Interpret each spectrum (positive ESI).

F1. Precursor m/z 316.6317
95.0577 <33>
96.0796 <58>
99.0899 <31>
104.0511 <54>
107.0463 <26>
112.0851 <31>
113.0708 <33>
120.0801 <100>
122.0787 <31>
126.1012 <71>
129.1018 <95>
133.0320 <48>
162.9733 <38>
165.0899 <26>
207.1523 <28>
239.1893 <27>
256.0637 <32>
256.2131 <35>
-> Fragments with one fitting formula: 113.0708 C5H9N2O+, 99.0899 C5H11N2+. RT = 205 s

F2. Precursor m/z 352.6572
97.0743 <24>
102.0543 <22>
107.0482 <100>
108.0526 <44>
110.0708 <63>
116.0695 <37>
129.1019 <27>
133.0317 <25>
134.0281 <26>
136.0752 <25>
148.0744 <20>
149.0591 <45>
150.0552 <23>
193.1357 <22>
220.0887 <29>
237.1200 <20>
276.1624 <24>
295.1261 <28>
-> Fragments with one fitting formula: 116.0695 C5H10NO2+, 102.0543 C4H8NO2+. RT = 207 s

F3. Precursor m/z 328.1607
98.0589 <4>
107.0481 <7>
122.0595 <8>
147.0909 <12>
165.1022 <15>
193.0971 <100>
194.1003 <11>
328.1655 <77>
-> Not annotated. RT = 214 s

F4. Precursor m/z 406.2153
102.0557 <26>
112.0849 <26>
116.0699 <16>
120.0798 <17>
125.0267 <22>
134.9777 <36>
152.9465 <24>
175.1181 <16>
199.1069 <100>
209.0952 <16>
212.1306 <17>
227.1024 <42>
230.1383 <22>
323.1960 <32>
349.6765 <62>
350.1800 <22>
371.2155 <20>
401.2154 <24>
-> Fragments with one fitting formula: 116.0699 C5H10NO2+, 102.0557 C4H8NO2+. RT = 216 s

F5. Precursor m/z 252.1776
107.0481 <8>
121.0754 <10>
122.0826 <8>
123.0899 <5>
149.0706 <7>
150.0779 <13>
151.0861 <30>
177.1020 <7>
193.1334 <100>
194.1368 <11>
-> Best ion formula, uncertain: C12H22N5O+. This scan alone may not settle the call. RT = 221 s.
Structure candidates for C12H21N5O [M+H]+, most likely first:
CC(C)C1C(=O)C(CCCNC(=N)N)=NC=C1N (0.13)
CCC(C)c1ncc(CCCNC(=N)N)[nH]c1=O (in silico) (0.05)
Arglecin, CC(C)Cc1ncc(CCCNC(=N)N)[nH]c1=O (0.04)
not listed (0.78)
Annotated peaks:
107.0481 = C7H7O+
121.0754 = C7H9N2+
123.0899 = C7H11N2+
149.0706 = C8H9N2O+
151.0861 = C8H11N2O+
177.1020 = C10H13N2O+ (loss of C2H9N3)
193.1334 = C11H17N2O+ (loss of CH5N3)

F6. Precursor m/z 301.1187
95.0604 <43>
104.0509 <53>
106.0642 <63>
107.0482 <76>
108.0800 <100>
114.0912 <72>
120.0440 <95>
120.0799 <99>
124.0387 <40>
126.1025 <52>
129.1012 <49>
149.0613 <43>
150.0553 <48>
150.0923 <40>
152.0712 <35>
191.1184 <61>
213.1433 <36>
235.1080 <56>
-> Fragments with one fitting formula: 95.0604 C5H7N2+. Formula candidates: C13H21N2O4S+, score 0.12. RT = 223 s

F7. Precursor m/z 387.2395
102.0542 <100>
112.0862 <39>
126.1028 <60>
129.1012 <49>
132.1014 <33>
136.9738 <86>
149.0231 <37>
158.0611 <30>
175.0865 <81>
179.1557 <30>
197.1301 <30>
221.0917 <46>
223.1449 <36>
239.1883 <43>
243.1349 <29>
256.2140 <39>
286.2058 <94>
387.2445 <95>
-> Fragments with one fitting formula: 102.0542 C4H8NO2+. RT = 224 s

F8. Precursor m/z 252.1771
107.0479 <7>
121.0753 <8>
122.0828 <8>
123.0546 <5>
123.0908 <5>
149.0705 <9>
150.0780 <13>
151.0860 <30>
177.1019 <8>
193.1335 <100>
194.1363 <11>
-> Best ion formula, uncertain: C12H22N5O+. This scan alone may not settle the call. RT = 225 s.
Structure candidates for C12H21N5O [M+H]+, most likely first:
CC(C)C1C(=O)C(CCCNC(=N)N)=NC=C1N (0.10)
CCC(C)c1ncc(CCCNC(=N)N)[nH]c1=O (in silico) (0.04)
Arglecin, CC(C)Cc1ncc(CCCNC(=N)N)[nH]c1=O (0.03)
not listed (0.83)
Annotated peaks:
107.0479 = C7H7O+
121.0753 = C7H9N2+
123.0546 = C6H7N2O+
123.0908 = C7H11N2+
149.0705 = C8H9N2O+
151.0860 = C8H11N2O+
177.1019 = C10H13N2O+ (loss of C2H9N3)
193.1335 = C11H17N2O+ (loss of CH5N3)

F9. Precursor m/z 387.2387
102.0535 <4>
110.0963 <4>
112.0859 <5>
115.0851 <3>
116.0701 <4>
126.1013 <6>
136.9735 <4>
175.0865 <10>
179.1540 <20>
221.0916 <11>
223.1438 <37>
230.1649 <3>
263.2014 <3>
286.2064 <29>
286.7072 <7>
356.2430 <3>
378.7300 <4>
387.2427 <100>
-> Fragments with one fitting formula: 116.0701 C5H10NO2+, 115.0851 C5H11N2O+, 110.0963 C7H12N+, 102.0535 C4H8NO2+. Formula candidates: C18H35N4O3S+, score 0.27. RT = 226 s

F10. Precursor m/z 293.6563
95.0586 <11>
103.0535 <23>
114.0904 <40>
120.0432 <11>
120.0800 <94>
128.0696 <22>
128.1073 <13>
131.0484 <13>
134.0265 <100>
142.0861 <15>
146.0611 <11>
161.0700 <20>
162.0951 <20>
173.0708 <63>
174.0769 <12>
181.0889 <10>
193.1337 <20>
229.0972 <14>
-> Unknown. RT = 236 s

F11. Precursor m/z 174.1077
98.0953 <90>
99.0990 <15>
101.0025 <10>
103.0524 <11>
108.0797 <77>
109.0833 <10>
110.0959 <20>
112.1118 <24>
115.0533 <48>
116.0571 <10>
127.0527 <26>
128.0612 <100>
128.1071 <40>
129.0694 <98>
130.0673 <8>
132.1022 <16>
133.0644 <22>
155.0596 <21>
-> Fragments with one fitting formula: 112.1118 C7H14N+. RT = 237 s

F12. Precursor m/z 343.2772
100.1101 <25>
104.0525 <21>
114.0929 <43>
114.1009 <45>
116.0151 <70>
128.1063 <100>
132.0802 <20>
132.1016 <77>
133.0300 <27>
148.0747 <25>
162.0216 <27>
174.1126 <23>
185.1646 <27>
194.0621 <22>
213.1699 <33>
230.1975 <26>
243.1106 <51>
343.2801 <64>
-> Fragments with one fitting formula: 100.1101 C6H14N+. RT = 254 s

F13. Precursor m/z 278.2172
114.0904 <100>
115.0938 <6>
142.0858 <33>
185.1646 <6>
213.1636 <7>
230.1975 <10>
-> No annotation. RT = 258 s

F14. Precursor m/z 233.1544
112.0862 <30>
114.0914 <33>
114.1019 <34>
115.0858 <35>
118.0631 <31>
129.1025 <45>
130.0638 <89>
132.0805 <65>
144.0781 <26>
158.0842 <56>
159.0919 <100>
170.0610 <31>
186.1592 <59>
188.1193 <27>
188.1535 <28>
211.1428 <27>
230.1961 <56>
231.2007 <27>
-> Not annotated. RT = 262 s

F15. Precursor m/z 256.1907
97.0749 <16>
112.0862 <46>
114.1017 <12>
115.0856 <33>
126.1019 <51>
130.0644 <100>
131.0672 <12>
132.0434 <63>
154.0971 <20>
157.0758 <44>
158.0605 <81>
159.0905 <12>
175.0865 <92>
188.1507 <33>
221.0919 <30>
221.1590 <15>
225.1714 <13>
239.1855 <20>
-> No annotation. RT = 264 s

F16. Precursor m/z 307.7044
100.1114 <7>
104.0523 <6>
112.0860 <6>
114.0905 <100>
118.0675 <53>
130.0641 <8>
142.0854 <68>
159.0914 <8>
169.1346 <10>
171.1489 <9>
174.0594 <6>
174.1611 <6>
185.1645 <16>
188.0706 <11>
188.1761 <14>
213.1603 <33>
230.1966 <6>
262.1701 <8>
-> Fragments with one fitting formula: 100.1114 C6H14N+. RT = 269 s

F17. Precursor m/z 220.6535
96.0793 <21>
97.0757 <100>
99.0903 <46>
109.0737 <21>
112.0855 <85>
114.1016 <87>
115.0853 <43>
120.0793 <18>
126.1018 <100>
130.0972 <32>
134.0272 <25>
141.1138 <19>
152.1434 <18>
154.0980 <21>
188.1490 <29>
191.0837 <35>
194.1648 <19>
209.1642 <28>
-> No confident match or formula. RT = 273 s

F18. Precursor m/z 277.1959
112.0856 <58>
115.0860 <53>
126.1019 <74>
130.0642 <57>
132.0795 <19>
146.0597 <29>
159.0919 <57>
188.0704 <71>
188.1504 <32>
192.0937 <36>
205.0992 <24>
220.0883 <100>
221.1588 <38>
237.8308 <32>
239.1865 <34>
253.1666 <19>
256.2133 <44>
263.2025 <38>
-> Fragments with one fitting formula: 115.0860 C5H11N2O+. RT = 277 s

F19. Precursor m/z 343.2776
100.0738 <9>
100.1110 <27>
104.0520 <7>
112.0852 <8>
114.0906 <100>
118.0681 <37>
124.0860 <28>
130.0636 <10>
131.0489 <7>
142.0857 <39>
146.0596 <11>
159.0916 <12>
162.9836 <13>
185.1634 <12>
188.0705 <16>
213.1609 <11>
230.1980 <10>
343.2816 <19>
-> Best ion formula, uncertain: C16H35N6O2+. This scan alone may not settle the call. RT = 300 s.
Annotated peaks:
100.1110 = C6H14N+
112.0852 = C5H10N3+
114.0906 = C6H12NO+
124.0860 = C6H10N3+
130.0636 = C9H8N+
131.0489 = C9H7O+
142.0857 = C7H12NO2+
146.0596 = C9H8NO+
159.0916 = C10H11N2+
185.1634 = C10H21N2O+
188.0705 = C11H10NO2+
213.1609 = C11H21N2O2+
230.1980 = C10H24N5O+
343.2816 = C16H35N6O2+ (precursor)

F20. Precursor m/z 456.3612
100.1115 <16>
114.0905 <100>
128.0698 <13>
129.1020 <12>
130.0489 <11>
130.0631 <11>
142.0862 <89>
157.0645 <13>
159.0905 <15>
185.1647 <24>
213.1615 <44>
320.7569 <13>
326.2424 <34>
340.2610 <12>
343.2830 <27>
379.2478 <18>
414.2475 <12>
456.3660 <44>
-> Fragments with one fitting formula: 100.1115 C6H14N+. RT = 301 s

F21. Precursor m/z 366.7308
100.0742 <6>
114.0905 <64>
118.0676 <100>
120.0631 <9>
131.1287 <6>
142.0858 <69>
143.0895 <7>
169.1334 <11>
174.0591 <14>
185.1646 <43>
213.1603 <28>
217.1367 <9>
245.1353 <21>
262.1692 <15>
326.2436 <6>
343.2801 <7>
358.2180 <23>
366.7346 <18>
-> Fragments with one fitting formula: 131.1287 C5H15N4+, 120.0631 C4H10NO3+. RT = 302 s

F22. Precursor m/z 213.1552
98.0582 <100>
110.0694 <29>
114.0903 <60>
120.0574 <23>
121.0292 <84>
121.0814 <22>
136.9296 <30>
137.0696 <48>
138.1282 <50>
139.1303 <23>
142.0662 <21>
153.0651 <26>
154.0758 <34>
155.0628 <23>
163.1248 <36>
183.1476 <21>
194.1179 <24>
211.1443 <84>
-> Fragments with one fitting formula: 138.1282 C9H16N+. RT = 303 s

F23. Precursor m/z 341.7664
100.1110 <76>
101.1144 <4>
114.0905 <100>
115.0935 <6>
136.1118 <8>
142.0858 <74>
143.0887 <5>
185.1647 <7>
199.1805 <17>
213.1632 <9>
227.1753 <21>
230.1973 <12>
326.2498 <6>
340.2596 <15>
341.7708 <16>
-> Fragments with one fitting formula: 136.1118 C9H14N+, 100.1110 C6H14N+. RT = 305 s

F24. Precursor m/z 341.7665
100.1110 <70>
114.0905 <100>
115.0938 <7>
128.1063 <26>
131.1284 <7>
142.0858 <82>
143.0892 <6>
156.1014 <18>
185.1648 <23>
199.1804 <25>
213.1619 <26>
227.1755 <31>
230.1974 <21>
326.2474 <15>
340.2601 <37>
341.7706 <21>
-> Fragments with one fitting formula: 131.1284 C5H15N4+, 100.1110 C6H14N+. RT = 310 s

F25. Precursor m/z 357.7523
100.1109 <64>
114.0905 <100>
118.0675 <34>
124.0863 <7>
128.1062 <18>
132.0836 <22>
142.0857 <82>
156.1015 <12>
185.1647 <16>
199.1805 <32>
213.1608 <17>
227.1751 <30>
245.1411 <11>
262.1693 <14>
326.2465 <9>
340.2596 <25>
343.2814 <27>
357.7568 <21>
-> Fragments with one fitting formula: 100.1109 C6H14N+. RT = 310 s

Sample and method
Organism or sample type: Photorhabdus or Xenorhabdus
MS platform: impact
Preparation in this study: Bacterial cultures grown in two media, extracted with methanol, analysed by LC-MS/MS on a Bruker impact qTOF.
Method: Bruker impact qTOF LC-MS/MS
Extract: methanol
Material: bacterial culture extract
Project: PhotoXeno Thai screen
